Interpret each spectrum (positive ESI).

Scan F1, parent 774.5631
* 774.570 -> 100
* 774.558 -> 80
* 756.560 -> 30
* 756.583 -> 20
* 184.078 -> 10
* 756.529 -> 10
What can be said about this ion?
Ion formula probably C42H81NO9P+. RT = 5.8 min

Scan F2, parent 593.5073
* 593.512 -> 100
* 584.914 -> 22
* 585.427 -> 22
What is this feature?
Reads as inorganic or metal-containing ion. RT = 5.5 min

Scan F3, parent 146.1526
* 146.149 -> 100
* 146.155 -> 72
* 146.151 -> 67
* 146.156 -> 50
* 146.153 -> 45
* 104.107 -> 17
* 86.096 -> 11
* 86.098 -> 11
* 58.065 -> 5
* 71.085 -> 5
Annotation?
Fragment formulas: 104.107 C5H14NO+, 86.096 C5H12N+, 71.085 C5H11+, 58.065 C3H8N+. Ion formula probably C8H20NO+. RT = 17.2 min

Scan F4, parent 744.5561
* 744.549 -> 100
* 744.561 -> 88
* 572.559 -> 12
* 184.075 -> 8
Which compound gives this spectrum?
C41H79NO8P+; most likely C41H78NO8P as [M+H]+. No structure assigned. RT = 8.4 min

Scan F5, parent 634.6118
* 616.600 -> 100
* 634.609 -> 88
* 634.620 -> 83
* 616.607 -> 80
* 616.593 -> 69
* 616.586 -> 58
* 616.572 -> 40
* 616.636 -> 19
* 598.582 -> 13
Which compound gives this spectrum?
Reads as inorganic or metal-containing ion. RT = 14.4 min

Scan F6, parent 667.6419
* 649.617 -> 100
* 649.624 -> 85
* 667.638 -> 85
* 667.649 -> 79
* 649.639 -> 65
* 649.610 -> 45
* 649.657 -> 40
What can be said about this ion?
Reads as inorganic or metal-containing ion. RT = 14.8 min

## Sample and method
Sample origin: Homo sapiens
Preparation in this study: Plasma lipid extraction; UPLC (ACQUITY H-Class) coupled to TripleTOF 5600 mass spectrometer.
Study design: Plasma lipidomics of women with cervical intraepithelial neoplasia grades 1 and 2/3, cervical cancer, and healthy controls. The study asks how plasma lipids change along progression from normal to precancer to cancer.
Material: plasma
Dataset: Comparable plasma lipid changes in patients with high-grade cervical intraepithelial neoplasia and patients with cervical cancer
Keywords: Cervical cancer, Lipid metabolism
